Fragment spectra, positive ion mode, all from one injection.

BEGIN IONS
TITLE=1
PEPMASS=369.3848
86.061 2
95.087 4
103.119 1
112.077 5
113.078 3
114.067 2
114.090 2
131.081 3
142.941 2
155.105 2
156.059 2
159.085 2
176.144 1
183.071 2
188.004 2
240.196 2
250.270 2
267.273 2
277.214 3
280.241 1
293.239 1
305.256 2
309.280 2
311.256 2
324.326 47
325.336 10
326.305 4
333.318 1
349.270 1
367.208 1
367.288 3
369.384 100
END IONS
Ion formula probably C23H49N2O+. Observed at 6.9 min.
Peak assignments: 114.090 C6H12NO+; 324.326 C21H42NO+ loss of C2H7N; 369.384 C23H49N2O+ precursor
Ranked candidates for C23H48N2O [M+H]+: Stearamidopropyl dimethylamine, CCCCCCCCCCCCCCCCCC(=O)NCCCN(C)C: 32%; N-[3-(dimethylamino)propyl]-16-methylheptadecanamide, CC(C)CCCCCCCCCCCCCCC(=O)NCCCN(C)C: 9%; none of these: 59%

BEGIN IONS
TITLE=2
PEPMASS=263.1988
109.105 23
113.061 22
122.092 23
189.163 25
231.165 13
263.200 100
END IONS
Ion formula C15H28NaO2+; adduct and structure open. Another ion of the same compound would help confirm this. Observed at 6.9 min.

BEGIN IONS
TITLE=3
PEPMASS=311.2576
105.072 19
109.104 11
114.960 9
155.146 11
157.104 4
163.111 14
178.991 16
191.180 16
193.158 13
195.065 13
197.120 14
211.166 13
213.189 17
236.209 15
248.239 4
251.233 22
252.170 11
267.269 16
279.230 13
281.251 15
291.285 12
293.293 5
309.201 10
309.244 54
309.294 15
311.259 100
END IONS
Ion formula probably C19H35O3+. Observed at 6.9 min.

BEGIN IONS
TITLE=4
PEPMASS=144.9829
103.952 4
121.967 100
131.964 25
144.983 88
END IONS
Ion formula probably C5H2N2NaS+. This scan alone may not settle the call. Some main peaks are unassigned, so the spectrum may be mixed. Observed at 6.9 min.

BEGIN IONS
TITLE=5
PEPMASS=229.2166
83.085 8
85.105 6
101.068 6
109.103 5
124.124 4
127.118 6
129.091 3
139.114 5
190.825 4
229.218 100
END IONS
C14H29O2+; most likely C14H28O2 as [M+H]+. No structure assigned. Observed at 6.9 min.

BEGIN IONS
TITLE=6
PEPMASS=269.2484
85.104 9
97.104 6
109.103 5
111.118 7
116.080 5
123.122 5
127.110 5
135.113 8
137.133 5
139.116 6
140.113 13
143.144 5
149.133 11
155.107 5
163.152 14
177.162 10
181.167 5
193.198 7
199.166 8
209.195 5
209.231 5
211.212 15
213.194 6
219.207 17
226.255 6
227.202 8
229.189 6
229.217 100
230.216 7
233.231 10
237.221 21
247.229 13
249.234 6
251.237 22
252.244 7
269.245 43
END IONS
Ion formula probably C17H33O2+. Observed at 6.9 min.
Peak assignments: 127.110 C8H15O+ loss of C9H18O; 137.133 C10H17+ loss of C7H16O2; 143.144 C9H19O+ loss of C8H14O; 155.107 C9H15O2+ loss of C8H18; 229.217 C14H29O2+ loss of C3H4; 237.221 C16H29O+ loss of CH4O; 251.237 C17H31O+ loss of H2O; 269.245 C17H33O2+ precursor

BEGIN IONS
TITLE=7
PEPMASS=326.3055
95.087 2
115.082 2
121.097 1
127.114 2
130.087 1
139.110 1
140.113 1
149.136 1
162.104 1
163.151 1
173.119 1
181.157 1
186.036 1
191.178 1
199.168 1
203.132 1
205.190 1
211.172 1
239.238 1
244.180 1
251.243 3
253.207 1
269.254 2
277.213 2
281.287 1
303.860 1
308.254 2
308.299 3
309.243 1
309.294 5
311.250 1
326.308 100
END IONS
Ion formula probably C20H40NO2+. Observed at 7.0 min.

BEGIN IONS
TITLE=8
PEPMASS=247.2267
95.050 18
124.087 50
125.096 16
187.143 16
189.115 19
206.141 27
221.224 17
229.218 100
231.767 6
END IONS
Ion formula probably C14H31O3+. This scan alone may not settle the call. Observed at 7.0 min.

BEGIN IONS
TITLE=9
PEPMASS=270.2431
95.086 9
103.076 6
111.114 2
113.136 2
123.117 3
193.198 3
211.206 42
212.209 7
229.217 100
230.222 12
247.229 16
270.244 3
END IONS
Ion formula probably C16H32NO2+. Observed at 7.0 min.
Peak assignments: 95.086 C7H11+ loss of C9H21NO2; 103.076 C5H11O2+ loss of C11H21N; 211.206 C14H27O+ loss of C2H5NO; 229.217 C14H29O2+ loss of C2H3N; 270.244 C16H32NO2+ precursor

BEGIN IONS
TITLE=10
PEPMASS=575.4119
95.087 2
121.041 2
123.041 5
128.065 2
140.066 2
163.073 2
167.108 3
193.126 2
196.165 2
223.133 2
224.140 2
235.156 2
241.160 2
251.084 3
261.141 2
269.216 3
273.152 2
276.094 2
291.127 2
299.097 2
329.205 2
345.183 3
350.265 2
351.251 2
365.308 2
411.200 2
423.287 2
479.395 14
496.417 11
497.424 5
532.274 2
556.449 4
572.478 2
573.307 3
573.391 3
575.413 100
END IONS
Ion formula C29H60NaO9+; adduct and structure open. Another ion of the same compound would help confirm this. Observed at 7.0 min.

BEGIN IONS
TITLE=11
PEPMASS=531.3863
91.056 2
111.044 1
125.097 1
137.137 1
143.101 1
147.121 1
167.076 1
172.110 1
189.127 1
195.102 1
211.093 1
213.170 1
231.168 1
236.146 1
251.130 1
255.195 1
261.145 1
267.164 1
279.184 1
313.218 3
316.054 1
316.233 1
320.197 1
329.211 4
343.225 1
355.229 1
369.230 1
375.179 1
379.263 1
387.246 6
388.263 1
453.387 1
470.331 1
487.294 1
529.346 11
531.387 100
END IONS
Ion formula C27H56NaO8+; adduct and structure open. Another ion of the same compound would help confirm this. Observed at 7.0 min.

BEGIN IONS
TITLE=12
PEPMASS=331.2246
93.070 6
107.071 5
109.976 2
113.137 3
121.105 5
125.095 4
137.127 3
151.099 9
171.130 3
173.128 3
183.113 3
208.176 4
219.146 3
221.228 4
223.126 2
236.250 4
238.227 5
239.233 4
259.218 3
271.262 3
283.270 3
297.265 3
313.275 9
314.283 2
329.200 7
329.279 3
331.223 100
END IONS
Ion formula C19H32NaO3+; adduct and structure open. Another ion of the same compound would help confirm this. Observed at 7.0 min.

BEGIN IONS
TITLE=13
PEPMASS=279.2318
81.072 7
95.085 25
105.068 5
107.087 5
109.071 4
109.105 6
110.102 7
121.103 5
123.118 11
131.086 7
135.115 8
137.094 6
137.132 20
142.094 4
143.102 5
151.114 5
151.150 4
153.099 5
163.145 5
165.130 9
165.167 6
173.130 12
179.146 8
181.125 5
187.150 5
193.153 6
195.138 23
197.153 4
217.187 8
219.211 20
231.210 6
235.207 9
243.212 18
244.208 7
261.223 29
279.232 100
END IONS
Ion formula C18H31O2+; adduct and structure open. Observed at 7.1 min.

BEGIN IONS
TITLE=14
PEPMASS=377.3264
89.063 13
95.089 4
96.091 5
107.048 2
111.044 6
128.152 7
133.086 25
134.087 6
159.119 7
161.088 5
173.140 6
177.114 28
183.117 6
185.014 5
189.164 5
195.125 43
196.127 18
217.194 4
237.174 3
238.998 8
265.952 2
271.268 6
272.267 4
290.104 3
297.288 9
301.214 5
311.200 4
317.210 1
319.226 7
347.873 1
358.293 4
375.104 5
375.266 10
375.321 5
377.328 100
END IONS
C21H45O5+; most likely C21H44O5 as [M+H]+. No structure assigned. Observed at 7.1 min.

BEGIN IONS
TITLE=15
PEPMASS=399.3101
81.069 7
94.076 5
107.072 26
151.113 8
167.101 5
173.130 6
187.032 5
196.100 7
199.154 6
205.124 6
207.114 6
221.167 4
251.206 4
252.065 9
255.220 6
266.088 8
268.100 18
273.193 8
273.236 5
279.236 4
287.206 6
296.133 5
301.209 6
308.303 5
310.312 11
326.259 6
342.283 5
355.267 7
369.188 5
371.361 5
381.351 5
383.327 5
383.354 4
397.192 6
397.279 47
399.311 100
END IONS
Ion formula probably C21H44NaO5+. Another ion of the same compound would help confirm this. Observed at 7.1 min.

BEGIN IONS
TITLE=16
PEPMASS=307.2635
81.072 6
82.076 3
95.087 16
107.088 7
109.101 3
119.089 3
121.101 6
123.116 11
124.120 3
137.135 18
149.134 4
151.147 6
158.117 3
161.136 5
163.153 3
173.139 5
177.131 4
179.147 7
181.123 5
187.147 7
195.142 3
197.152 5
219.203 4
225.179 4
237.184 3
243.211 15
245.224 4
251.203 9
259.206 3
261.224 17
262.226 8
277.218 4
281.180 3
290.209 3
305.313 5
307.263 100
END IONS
Ion formula C20H35O2+; adduct and structure open. Observed at 7.1 min.

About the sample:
Sample origin: Homo sapiens
Instrument: maXis
Preparation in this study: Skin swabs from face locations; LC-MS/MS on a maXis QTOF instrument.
Sample: time: day 14, 0 hours after use; treatment: Colgate facial cleanser; material: facial skin swab
Study: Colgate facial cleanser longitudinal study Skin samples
Tags: Facial cleanser, skin, temporal
MassIVE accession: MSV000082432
